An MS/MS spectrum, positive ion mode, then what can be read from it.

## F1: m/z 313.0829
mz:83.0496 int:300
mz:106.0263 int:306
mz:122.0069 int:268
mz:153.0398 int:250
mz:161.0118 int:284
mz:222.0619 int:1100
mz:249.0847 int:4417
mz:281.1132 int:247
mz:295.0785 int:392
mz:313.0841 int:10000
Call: Best ion formula, uncertain: C11H18N2NaO5S+. This ion alone may not settle the call. Confidence 0.52. It comes off at 274 s.
Peak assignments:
83.0496 C5H7O+
106.0263 C4H5NNaO+
122.0069 C6H4NS+
222.0619 C8H11N2NaO4+•
249.0847 C10H14N2NaO4+ (CH4OS lost)
313.0841 C11H18N2NaO5S+ precursor

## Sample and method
Species named by the depositors: Streptomyces
Mass spectrometer: Q Exactive
Sample: extract: methanol; genotype: wild type
Project: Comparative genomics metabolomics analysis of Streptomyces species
